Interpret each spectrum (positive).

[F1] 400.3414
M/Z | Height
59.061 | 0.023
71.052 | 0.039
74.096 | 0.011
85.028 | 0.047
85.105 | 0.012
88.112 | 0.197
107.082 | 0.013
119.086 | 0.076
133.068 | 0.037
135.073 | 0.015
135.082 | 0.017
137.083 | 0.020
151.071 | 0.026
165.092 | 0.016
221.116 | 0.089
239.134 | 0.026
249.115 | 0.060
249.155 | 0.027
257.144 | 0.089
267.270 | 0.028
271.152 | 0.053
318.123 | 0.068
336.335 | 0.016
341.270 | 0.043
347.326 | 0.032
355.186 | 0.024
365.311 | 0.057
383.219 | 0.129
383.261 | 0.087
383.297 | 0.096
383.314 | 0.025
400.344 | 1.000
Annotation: Assigned ions: 341.270 C20H37O4+, 119.086 C9H11+, 88.112 C5H14N+, 85.028 C4H5O2+. Best ion formula, uncertain: C23H46NO4+. Observed at 1.4 min.

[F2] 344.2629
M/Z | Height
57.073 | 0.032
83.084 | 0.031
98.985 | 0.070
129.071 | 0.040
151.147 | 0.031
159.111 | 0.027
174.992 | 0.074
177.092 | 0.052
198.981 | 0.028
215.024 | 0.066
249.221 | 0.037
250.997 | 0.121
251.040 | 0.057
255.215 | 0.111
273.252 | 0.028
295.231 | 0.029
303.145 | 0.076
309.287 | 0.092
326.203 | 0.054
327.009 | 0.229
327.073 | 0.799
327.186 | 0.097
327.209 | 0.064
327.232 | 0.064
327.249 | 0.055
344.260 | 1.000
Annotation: Fragments: 255.215 C16H31S+, 249.221 C17H29O+. Best ion formula, uncertain: C19H38NO2S+. Observed at 1.4 min.

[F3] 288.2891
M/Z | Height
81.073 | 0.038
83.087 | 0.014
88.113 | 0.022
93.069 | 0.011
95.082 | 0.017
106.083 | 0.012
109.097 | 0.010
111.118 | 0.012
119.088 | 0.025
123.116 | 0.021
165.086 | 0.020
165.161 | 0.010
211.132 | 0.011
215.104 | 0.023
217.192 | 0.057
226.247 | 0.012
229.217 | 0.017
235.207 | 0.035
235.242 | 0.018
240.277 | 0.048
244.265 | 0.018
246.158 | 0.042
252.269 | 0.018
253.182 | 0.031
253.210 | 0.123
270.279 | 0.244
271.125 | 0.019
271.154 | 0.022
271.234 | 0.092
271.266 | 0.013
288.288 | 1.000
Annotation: Best ion formula, uncertain: C17H38NO2+. Observed at 1.4 min.

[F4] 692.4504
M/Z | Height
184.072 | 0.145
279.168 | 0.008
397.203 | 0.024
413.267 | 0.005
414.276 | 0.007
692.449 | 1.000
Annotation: Fragments: 414.276 C22H41NO4P+, 184.072 C5H15NO4P+. Probably PS 29:1, C35H66NO10P, as [M+H]+. Estimated probability 0.81. Observed at 1.4 min.

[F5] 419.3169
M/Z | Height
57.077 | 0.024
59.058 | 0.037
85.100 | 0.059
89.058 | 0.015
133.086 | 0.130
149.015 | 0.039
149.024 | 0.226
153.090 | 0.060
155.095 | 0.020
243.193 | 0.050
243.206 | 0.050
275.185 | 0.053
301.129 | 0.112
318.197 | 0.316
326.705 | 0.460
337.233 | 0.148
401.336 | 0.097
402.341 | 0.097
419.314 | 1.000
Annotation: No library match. No confident formula. Small ions: 133.086 C6H13O3+, 85.100 C6H13+. Observed at 1.4 min.

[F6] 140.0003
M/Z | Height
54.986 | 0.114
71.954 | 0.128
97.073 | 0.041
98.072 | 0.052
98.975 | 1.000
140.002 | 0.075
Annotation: Likely inorganic or metal-containing ion. Estimated probability 0.80. Observed at 1.3 min.

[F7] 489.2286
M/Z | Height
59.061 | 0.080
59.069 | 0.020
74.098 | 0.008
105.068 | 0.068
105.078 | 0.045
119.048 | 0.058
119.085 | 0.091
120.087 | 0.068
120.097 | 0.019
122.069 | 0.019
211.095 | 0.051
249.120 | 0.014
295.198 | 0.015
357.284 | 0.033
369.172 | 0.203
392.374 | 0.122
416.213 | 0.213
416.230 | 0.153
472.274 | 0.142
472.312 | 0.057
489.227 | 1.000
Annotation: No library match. No confident formula. Small ions: 119.085 C9H11+, 59.061 C2H7N2+. Observed at 1.4 min.

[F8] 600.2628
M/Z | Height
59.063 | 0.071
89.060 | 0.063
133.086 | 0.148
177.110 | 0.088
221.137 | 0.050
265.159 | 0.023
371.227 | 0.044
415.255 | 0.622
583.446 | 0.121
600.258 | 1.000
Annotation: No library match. Tentative formulas, best first: C23H42N3O15+ (73% of fragment height). Small ions: 89.060 C4H9O2+. Observed at 1.4 min.

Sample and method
Study design: Huh-7 (HuH-7 Lok) hepatoma cells with stable overexpression or shRNA knockdown of NAFLD-associated genes (GCKR, PPP1R3B, TM6SF2) were lipid-starved and loaded with oleic acid. Untargeted lipidomics compares each modified line with its vector or non-targeting control.
Method: positive mode QTOF lipidomics
Run type: pooled QC
Project: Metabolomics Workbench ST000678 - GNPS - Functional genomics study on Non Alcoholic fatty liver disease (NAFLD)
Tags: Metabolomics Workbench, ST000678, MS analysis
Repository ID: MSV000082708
